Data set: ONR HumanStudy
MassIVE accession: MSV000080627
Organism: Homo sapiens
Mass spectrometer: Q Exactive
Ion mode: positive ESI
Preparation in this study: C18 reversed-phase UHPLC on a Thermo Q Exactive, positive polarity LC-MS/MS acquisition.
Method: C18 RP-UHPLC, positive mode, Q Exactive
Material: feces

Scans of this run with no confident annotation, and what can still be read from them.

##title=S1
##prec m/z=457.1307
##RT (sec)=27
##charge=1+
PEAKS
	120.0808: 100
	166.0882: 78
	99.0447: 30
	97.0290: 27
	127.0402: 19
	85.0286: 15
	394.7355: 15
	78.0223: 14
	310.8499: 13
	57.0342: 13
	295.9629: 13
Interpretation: Low-mass fragments fit 120.0808 C8H10N+, 85.0286 C4H5O2+, 57.0342 C3H5O+. No formula scored well. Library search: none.

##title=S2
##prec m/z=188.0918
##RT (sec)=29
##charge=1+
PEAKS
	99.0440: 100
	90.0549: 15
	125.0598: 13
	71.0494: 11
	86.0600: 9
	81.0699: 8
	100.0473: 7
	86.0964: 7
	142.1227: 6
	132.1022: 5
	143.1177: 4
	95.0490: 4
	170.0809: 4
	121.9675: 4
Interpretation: [M+H]+ of C8H13NO4; best candidate, uncertain: 2-(4-oxopentanoylamino)propanoic acid, CC(=O)CCC(=O)NC(C)C(=O)O. Estimated probability 0.56.
Fragment ions: 71.0494 = C4H7O+ (C4H7NO3 lost) | 81.0699 = C6H9+ (C2H5NO4 lost) | 86.0600 = C4H8NO+ (C4H6O3 lost) | 86.0964 = C5H12N+ (C3H2O4 lost) | 90.0549 = C3H8NO2+ (C5H6O2 lost) | 95.0490 = C6H7O+ (C2H7NO3 lost) | 99.0440 = C5H7O2+ (C3H7NO2 lost) | 125.0598 = C7H9O2+ (CH5NO2 lost) | 132.1022 = C6H14NO2+ (C2O2 lost) | 170.0809 = C8H12NO3+ (H2O lost)
Candidates for C8H13NO4 [M+H]+, with the chance of each: 2-(4-oxopentanoylamino)propanoic acid, CC(=O)CCC(=O)NC(C)C(=O)O (56%) | other (44%)

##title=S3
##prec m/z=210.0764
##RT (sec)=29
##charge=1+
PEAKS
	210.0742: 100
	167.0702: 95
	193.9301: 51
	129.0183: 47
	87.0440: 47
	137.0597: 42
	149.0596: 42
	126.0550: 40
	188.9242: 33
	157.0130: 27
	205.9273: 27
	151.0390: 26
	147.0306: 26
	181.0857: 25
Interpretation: Ion formula probably C10H12NO4+. Estimated probability 0.82.
Fragment ions: 87.0440 = C4H7O2+ (C6H5NO2 lost) | 126.0550 = C6H8NO2+ (C4H4O2 lost) | 129.0183 = C5H5O4+ (C5H7N lost) | 137.0597 = C8H9O2+ (C2H3NO2 lost) | 149.0596 = C9H9O2+ (CH3NO2 lost) | 151.0390 = C8H7O3+ (C2H5NO lost) | 167.0702 = C9H11O3+ (HNCO lost) | 210.0742 = precursor

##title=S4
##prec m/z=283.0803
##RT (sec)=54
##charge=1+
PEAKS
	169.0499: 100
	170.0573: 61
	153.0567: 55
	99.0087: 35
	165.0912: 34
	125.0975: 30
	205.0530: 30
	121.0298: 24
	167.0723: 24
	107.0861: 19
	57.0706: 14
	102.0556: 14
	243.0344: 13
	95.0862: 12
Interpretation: Losses from the precursor: C6H10O5 to 121.0298. Low-mass fragments fit 107.0861 C8H11+, 102.0556 C4H8NO2+, 99.0087 C4H3O3+, 95.0862 C7H11+, 57.0706 C4H9+. No formula scored well. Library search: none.

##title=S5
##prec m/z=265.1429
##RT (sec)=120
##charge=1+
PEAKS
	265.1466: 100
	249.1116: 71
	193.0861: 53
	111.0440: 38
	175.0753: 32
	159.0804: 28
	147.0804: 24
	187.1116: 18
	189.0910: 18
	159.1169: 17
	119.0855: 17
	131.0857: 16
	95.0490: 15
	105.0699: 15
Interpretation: Losses from the precursor: C6H10O4 to 119.0855. Candidate ion formulas, none certain: C15H21O4+ (score 0.88, explains 100%). If C15H21O4+: fragments: 249.1116 C14H17O4+, 193.0861 C11H13O3+, 189.0910 C12H13O2+, 187.1116 C13H15O+, 175.0753 C11H11O2+, 159.1169 C12H15+, 159.0804 C11H11O+, 147.0804 C10H11O+, 131.0857 C10H11+, 119.0855 C9H11+, 111.0440 C6H7O2+, 105.0699 C8H9+, 95.0490 C6H7O+. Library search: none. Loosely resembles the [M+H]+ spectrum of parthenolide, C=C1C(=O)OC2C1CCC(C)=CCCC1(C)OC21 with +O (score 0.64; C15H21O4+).

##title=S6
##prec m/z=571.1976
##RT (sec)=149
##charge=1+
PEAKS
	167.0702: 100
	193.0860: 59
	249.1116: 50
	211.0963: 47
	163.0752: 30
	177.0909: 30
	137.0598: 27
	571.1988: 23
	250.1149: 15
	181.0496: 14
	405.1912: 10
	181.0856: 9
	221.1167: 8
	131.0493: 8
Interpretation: Candidate ion formulas, none certain: C21H35N2O16+ (score 0.18, explains 96%). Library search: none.

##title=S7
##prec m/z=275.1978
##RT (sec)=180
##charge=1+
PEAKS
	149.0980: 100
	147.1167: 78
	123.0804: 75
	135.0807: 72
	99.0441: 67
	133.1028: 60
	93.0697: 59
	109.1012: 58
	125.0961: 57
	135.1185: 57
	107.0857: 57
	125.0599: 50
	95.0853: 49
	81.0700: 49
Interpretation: The ion is C18H27O2+. Estimated probability 1.00.
Fragment ions: 81.0700 = C6H9+ (C12H18O2 lost) | 93.0697 = C7H9+ (C11H18O2 lost) | 95.0853 = C7H11+ (C11H16O2 lost) | 99.0441 = C5H7O2+ (C13H20 lost) | 107.0857 = C8H11+ (C10H16O2 lost) | 109.1012 = C8H13+ (C10H14O2 lost) | 123.0804 = C8H11O+ (C10H16O lost) | 125.0599 = C7H9O2+ (C11H18 lost) | 135.0807 = C9H11O+ (C9H16O lost) | 147.1167 = C11H15+ (C7H12O2 lost)

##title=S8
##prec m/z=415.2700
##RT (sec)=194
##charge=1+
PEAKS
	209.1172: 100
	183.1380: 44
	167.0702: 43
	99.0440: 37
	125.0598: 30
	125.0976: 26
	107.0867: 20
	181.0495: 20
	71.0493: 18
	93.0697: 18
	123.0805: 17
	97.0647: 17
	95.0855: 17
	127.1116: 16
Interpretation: Low-mass fragments fit 107.0867 C8H11+, 95.0855 C7H11+. Candidate ion formulas, none certain: C22H39O7+ (score 0.25, explains 91%). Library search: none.
